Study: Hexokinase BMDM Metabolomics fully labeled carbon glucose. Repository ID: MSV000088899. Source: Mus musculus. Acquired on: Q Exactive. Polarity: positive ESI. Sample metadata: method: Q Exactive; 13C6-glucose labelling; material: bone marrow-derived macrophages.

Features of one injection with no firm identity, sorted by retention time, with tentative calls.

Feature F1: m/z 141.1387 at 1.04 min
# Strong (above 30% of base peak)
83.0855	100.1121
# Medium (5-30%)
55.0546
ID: Best ion formula, uncertain: C8H17N2+. Confidence 0.79.
Peaks: 55.0546 C4H7+ loss of C4H10N2 | 83.0855 C6H11+ loss of C2H6N2 | 100.1121 C6H14N+ loss of C2H3N

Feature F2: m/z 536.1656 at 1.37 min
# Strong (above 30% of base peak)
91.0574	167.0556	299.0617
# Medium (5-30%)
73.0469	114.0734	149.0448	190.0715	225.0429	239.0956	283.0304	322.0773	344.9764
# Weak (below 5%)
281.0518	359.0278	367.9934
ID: Likely siloxane background ion. Confidence 0.95.

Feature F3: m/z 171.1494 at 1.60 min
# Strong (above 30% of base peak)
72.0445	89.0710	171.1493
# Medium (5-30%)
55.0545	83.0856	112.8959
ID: C9H19N2O+; most likely C9H18N2O as [M+H]+. No structure assigned. Confidence 0.90.
Chance of each structure for C9H18N2O [M+H]+: 20% 3-Cyclohexyl-1,1-dimethylurea, CN(C)C(=O)NC1CCCCC1 | 80% none of these
Peaks: 55.0545 C4H7+ | 72.0445 C3H6NO+ loss of C6H13N | 83.0856 C6H11+ loss of C3H8N2O | 89.0710 C3H9N2O+ loss of C6H10 | 171.1493 C9H19N2O+ (precursor)

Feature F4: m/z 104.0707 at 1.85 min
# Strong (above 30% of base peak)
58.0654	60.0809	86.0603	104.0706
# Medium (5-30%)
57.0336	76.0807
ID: Likely 3-aminoisobutanoic acid, CC(CN)C(=O)O or a close isomer (C4H9NO2, [M+H]+). Class: Carboxylic acids and derivatives. Confidence 0.82.
Chance of each structure for C4H9NO2 [M+H]+: 36% 3-aminoisobutanoic acid, CC(CN)C(=O)O | 64% none of these
Peaks: 57.0336 C3H5O+ loss of CH5NO | 58.0654 C3H8N+ loss of CH2O2 | 60.0809 C3H10N+ loss of CO2 | 86.0603 C4H8NO+ loss of H2O | 104.0706 C4H10NO2+ (precursor)

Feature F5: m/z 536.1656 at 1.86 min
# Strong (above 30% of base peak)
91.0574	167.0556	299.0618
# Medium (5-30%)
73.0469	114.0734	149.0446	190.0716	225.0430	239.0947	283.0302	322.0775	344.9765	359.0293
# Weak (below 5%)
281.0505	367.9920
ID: Likely siloxane background ion. Confidence 0.95.

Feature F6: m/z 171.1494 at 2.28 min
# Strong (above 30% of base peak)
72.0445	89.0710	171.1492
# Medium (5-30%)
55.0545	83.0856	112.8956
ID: C9H19N2O+; most likely C9H18N2O as [M+H]+. No structure assigned. Confidence 0.90.
Chance of each structure for C9H18N2O [M+H]+: 20% 3-Cyclohexyl-1,1-dimethylurea, CN(C)C(=O)NC1CCCCC1 | 80% none of these
Peaks: 55.0545 C4H7+ | 72.0445 C3H6NO+ loss of C6H13N | 83.0856 C6H11+ loss of C3H8N2O | 89.0710 C3H9N2O+ loss of C6H10 | 171.1492 C9H19N2O+ (precursor)

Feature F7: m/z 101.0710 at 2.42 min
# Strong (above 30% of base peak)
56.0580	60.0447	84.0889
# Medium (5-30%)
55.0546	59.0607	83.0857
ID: Best ion formula, uncertain: C4H9N2O+. Some main peaks are unassigned, so the spectrum may be mixed.

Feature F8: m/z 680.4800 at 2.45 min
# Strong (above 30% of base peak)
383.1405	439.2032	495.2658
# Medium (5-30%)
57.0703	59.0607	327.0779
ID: Best ion formula, uncertain: C42H67NO4P+. This spectrum alone may not be enough to confirm it. Confidence 0.62.
Chance of each structure for C42H63O4P [M+NH4]+: 43% Tris(2,4-di-tert-butylphenyl)phosphate, CC(C)(C)c1ccc(OP(=O)(Oc2ccc(C(C)(C)C)cc2C(C)(C)C)Oc2ccc(C(C)(C)C)cc2C(C)(C)C)c(C(C)(C)C)c1 | 57% none of these
Peaks: 57.0703 C4H9+ | 327.0779 C18H16O4P+ | 383.1405 C22H24O4P+ | 439.2032 C26H32O4P+ | 495.2658 C30H40O4P+

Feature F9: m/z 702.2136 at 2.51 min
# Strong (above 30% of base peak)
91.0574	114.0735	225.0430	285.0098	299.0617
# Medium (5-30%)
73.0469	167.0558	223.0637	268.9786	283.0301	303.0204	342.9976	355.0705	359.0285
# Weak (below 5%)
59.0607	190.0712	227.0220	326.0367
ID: Likely siloxane background ion. Confidence 0.95.

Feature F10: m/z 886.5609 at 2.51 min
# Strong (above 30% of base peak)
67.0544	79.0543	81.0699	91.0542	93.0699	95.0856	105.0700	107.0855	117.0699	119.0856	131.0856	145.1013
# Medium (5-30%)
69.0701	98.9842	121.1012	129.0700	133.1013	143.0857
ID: Small ions: 145.1013 C11H13+, 143.0857 C11H11+, 133.1013 C10H13+, 131.0856 C10H11+, 129.0700 C10H9+, 121.1012 C9H13+, 119.0856 C9H11+, 117.0699 C9H9+, 107.0855 C8H11+, 105.0700 C8H9+, 95.0856 C7H11+, 93.0699 C7H9+, 91.0542 C7H7+, 81.0699 C6H9+, 79.0543 C6H7+, 69.0701 C5H9+, 67.0544 C5H7+. Often a marker: 91.0542 (benzyl or tropylium); isomers are possible. No confident formula. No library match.

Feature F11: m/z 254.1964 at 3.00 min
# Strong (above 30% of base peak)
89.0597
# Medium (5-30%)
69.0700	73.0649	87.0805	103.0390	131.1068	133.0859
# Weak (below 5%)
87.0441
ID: Likely 2-[2-[2-(2-propoxyethoxy)ethoxy]ethoxy]ethanol, CCCOCCOCCOCCOCCO (C11H24O5, [M+NH4]+). Class: Organooxygen compounds. Confidence 0.72.
Chance of each structure for C11H24O5 [M+NH4]+: 72% 2-[2-[2-(2-propoxyethoxy)ethoxy]ethoxy]ethanol, CCCOCCOCCOCCOCCO | 28% none of these
Peaks: 69.0700 C5H9+ | 73.0649 C4H9O+ from *COCCC | 87.0805 C5H11O+ from *CCOCCC | 89.0597 C4H9O2+ from *CCOCCO | 103.0390 C4H7O3+ | 131.1068 C7H15O2+ from *CCOCCOCCC | 133.0859 C6H13O3+ from *CCOCCOCCO

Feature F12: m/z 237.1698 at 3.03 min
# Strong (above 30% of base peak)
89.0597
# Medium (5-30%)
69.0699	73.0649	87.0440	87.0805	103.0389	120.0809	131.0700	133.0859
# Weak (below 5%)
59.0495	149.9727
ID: Tentatively 2-[2-[2-(2-propoxyethoxy)ethoxy]ethoxy]ethanol, CCCOCCOCCOCCOCCO (C11H24O5, [M+H]+). Class: Organooxygen compounds. Confidence 0.62.
Chance of each structure for C11H24O5 [M+H]+: 62% 2-[2-[2-(2-propoxyethoxy)ethoxy]ethoxy]ethanol, CCCOCCOCCOCCOCCO | 38% none of these
Peaks: 69.0699 C5H9+ | 73.0649 C4H9O+ | 87.0440 C4H7O2+ | 87.0805 C5H11O+ | 89.0597 C4H9O2+ | 103.0389 C4H7O3+ | 133.0859 C6H13O3+

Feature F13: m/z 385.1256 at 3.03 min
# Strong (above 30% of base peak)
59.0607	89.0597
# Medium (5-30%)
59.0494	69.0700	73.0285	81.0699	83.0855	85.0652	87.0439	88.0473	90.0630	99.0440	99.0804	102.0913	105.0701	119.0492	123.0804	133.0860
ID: Small ions: 133.0860 C6H13O3+, 123.0804 C8H11O+, 105.0701 C8H9+, 102.0913 C5H12NO+, 99.0804 C6H11O+, 99.0440 C5H7O2+, 89.0597 C4H9O2+, 87.0439 C4H7O2+, 85.0652 C5H9O+, 83.0855 C6H11+, 81.0699 C6H9+, 73.0285 C3H5O2+, 69.0700 C5H9+, 59.0607 C2H7N2+, 59.0494 C3H7O+. Often a marker: 133.0860 (polyethylene glycol unit), 89.0597 (polyethylene glycol unit); isomers are possible. Tentative formulas, best first: C17H17N6O5+ (89% of fragment height). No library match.

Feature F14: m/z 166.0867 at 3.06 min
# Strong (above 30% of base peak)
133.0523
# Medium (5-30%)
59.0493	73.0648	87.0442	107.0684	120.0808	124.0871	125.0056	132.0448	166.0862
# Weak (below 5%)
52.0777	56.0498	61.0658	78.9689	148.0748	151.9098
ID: C9H12NO2+; most likely C9H11NO2 as [M+H]+. No structure assigned. Confidence 0.80.
Peaks: 59.0493 C3H7O+ | 73.0648 C4H9O+ loss of C5H3NO | 87.0442 C4H7O2+ loss of C5H5N | 120.0808 C8H10N+ loss of CH2O2 | 132.0448 C8H6NO+ loss of CH6O | 133.0523 C8H7NO+• | 166.0862 C9H12NO2+ (precursor)

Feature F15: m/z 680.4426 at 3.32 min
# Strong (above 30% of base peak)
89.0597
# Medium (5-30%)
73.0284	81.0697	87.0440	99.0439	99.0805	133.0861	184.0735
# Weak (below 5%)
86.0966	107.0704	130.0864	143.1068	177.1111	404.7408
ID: Tentatively OCCOCCOCCOCCOCCOCCOCCCCOCCOCCOCCOCCOCCOCCOCCO or a related isomer (C30H62O15, [M+NH4]+). Class: Organooxygen compounds. Confidence 0.51.
Chance of each structure for C30H62O15 [M+NH4]+: 30% CCOCCOCCOCCOCCOCCOCCOCCOCCOCCOCCOCCOCCOCCOCCO | 17% OCCOCCOCCOCCOCCOCCOCCCCOCCOCCOCCOCCOCCOCCOCCO | 53% none of these
Peaks: 73.0284 C3H5O2+ | 81.0697 C6H9+ | 87.0440 C4H7O2+ | 89.0597 C4H9O2+ | 99.0439 C5H7O2+ | 99.0805 C6H11O+ | 133.0861 C6H13O3+ | 143.1068 C8H15O2+ | 184.0735 C9H12O4+•
